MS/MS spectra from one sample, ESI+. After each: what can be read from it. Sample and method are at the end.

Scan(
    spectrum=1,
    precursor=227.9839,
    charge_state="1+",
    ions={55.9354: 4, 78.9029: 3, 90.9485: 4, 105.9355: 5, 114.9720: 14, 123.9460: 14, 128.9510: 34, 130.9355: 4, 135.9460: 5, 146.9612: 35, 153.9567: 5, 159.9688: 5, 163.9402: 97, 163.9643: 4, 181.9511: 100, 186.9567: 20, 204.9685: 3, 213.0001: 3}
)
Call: Reads as inorganic or metal-containing ion. tR 1823 s.

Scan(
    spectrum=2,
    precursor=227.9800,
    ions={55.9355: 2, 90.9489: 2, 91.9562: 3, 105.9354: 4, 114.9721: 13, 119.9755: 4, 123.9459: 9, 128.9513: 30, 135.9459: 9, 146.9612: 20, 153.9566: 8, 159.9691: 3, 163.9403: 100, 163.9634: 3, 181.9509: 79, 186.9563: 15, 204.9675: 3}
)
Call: Reads as inorganic or metal-containing ion. tR 1810 s.

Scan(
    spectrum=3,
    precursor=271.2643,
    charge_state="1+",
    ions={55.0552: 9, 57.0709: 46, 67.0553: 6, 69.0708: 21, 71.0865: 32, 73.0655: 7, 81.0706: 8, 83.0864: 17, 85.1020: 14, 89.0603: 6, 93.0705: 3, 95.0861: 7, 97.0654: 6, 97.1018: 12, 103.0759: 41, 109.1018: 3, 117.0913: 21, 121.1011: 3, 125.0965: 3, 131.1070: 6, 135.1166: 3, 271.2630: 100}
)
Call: Low-mass fragments fit 131.1070 C7H15O2+, 117.0913 C6H13O2+, 103.0759 C5H11O2+, 97.1018 C7H13+, 89.0603 C4H9O2+, 85.1020 C6H13+, 83.0864 C6H11+, 73.0655 C4H9O+, 71.0865 C5H11+. tR 1821 s.

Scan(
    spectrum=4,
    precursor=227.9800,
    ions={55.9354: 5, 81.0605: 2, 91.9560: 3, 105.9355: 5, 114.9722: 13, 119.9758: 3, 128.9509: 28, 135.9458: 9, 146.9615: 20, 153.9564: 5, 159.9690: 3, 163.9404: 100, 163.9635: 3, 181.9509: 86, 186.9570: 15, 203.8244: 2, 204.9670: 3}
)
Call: Reads as inorganic or metal-containing ion. tR 1813 s.

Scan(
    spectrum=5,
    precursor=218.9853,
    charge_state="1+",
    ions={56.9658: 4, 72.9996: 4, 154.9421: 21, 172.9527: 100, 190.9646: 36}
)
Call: Reads as inorganic or metal-containing ion. tR 1813 s.

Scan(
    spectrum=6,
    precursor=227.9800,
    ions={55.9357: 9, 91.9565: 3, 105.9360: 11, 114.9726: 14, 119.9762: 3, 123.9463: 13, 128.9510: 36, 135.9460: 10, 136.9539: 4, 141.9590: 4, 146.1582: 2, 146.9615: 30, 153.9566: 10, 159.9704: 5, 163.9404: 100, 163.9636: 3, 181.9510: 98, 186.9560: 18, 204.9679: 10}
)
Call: Reads as inorganic or metal-containing ion. tR 1811 s.

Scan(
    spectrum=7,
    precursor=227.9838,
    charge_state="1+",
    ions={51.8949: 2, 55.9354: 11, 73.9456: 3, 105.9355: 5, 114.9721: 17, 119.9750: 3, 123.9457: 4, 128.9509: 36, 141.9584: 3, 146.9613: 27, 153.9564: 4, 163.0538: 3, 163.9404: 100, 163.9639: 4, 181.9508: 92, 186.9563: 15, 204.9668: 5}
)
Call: Reads as inorganic or metal-containing ion. tR 1817 s.

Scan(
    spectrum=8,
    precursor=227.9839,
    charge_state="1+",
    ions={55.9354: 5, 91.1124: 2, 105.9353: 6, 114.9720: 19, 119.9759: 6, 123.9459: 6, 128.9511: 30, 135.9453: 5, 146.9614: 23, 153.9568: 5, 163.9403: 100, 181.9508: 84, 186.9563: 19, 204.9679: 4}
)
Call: Reads as inorganic or metal-containing ion. tR 1822 s.

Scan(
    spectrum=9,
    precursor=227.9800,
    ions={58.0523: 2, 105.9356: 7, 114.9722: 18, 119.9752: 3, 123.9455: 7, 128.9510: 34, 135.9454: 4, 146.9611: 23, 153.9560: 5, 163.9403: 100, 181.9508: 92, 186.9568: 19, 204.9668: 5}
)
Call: Reads as inorganic or metal-containing ion. tR 1816 s.

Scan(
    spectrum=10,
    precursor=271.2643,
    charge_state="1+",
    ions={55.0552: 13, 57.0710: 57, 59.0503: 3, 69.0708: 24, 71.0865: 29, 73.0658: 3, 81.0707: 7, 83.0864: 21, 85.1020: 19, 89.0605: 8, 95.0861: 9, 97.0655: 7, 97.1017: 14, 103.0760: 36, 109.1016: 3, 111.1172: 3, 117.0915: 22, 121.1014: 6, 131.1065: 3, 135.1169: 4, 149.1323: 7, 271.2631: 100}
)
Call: Low-mass fragments fit 117.0915 C6H13O2+, 111.1172 C8H15+, 103.0760 C5H11O2+, 97.1017 C7H13+, 89.0605 C4H9O2+, 85.1020 C6H13+, 83.0864 C6H11+, 71.0865 C5H11+. tR 1818 s.

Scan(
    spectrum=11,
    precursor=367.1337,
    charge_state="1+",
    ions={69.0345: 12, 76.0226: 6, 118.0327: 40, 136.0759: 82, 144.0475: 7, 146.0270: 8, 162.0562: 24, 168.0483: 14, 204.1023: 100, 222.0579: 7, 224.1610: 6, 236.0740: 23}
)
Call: Ion C17H23N2O5S+, likely [M+H]+ of C17H22N2O5S; structure open. tR 1821 s.
Peak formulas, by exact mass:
  69.0345 C4H5O+
  76.0226 C2H6NS+
  118.0327 C4H8NOS+
  136.0759 C8H10NO+
  146.0270 C5H8NO2S+
  162.0562 C9H8NO2+
  168.0483 C8H10NOS+
  204.1023 C12H14NO2+

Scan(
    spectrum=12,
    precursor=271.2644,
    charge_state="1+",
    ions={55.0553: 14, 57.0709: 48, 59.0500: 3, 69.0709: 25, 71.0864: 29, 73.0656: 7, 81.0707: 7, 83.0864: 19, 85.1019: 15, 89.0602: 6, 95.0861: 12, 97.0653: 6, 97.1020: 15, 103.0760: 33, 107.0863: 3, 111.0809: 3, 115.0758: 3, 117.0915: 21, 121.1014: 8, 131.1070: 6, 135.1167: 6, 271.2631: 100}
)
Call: Low-mass fragments fit 131.1070 C7H15O2+, 117.0915 C6H13O2+, 115.0758 C6H11O2+, 103.0760 C5H11O2+, 97.1020 C7H13+, 89.0602 C4H9O2+, 85.1019 C6H13+, 83.0864 C6H11+, 73.0656 C4H9O+, 71.0864 C5H11+. tR 1819 s.

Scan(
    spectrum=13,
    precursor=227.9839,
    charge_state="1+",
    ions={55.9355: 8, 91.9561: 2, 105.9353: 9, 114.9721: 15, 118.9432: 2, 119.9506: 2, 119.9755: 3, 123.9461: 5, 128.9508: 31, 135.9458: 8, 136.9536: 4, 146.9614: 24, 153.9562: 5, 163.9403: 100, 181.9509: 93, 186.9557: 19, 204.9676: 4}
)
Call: Reads as inorganic or metal-containing ion. tR 1808 s.

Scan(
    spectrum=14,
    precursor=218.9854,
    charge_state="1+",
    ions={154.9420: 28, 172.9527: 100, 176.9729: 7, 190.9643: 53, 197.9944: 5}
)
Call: Reads as inorganic or metal-containing ion. tR 1814 s.

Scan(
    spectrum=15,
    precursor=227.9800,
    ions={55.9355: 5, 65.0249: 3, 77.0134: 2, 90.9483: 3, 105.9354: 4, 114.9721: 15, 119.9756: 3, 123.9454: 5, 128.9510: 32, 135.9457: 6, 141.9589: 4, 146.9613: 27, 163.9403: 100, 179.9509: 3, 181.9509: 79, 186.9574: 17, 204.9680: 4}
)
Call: Reads as inorganic or metal-containing ion. tR 1819 s.

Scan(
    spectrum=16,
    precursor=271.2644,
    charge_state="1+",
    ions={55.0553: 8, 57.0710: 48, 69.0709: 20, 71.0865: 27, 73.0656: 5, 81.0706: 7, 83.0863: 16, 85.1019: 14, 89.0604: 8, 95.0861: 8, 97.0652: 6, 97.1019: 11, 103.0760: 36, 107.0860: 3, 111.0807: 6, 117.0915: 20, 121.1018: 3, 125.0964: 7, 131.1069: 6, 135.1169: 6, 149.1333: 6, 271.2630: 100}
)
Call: Low-mass fragments fit 117.0915 C6H13O2+, 103.0760 C5H11O2+, 97.1019 C7H13+, 89.0604 C4H9O2+, 85.1019 C6H13+, 83.0863 C6H11+, 73.0656 C4H9O+, 71.0865 C5H11+. Commonly read as 89.0604 (polyethylene glycol unit), though other structures fit. tR 1824 s.

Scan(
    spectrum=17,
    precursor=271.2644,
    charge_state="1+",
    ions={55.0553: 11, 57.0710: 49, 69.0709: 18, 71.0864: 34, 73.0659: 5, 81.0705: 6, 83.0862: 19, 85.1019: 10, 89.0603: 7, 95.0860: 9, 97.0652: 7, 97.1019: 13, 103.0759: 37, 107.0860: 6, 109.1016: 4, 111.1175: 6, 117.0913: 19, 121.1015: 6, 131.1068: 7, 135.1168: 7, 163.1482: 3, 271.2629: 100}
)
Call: Low-mass fragments fit 117.0913 C6H13O2+, 111.1175 C8H15+, 103.0759 C5H11O2+, 97.1019 C7H13+, 89.0603 C4H9O2+, 85.1019 C6H13+, 83.0862 C6H11+, 71.0864 C5H11+. tR 1822 s.

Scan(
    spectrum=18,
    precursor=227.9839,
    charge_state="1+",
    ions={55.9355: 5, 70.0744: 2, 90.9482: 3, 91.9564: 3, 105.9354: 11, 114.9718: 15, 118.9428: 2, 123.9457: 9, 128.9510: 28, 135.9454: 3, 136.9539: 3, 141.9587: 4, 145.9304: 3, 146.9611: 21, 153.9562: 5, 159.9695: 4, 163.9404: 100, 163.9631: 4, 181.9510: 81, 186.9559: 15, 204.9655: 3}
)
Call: Reads as inorganic or metal-containing ion. tR 1814 s.

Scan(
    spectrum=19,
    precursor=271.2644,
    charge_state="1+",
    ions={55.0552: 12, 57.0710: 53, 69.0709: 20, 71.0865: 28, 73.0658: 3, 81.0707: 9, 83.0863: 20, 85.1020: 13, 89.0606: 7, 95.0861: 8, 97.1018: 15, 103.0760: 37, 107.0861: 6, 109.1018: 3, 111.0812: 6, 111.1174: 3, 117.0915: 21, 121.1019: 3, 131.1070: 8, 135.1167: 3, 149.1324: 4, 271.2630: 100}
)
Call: Low-mass fragments fit 131.1070 C7H15O2+, 117.0915 C6H13O2+, 103.0760 C5H11O2+, 97.1018 C7H13+, 89.0606 C4H9O2+, 85.1020 C6H13+, 83.0863 C6H11+, 71.0865 C5H11+. tR 1810 s.

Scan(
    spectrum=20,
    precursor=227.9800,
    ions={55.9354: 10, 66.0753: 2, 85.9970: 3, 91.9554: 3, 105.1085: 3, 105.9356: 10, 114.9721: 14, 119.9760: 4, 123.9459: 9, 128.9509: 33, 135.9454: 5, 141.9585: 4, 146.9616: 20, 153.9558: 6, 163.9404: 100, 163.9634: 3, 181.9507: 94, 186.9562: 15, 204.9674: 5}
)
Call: Reads as inorganic or metal-containing ion. tR 1820 s.

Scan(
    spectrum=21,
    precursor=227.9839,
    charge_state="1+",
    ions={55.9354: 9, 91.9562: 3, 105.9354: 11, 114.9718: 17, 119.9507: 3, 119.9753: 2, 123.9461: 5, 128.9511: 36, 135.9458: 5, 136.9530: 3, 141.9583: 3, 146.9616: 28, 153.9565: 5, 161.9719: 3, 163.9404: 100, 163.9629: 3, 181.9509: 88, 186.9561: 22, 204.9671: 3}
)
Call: Reads as inorganic or metal-containing ion. tR 1805 s.

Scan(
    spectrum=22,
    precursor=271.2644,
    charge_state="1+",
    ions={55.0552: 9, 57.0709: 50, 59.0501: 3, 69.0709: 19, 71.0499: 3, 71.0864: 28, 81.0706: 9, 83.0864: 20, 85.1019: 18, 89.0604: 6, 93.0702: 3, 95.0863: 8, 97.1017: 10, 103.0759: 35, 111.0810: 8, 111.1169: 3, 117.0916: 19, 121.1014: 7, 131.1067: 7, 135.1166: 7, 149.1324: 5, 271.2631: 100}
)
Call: Low-mass fragments fit 117.0916 C6H13O2+, 103.0759 C5H11O2+, 97.1017 C7H13+, 89.0604 C4H9O2+, 85.1019 C6H13+, 83.0864 C6H11+, 71.0864 C5H11+, 71.0499 C4H7O+. tR 1809 s.

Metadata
Organism or sample type: Streptomyces coelicolor
Acquired on: Diones UltiMate 3000
Study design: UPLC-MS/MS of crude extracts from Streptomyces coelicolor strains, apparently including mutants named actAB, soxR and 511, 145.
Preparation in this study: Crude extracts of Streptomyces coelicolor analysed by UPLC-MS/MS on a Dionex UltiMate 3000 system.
Data set: Streptomyces data August 2019
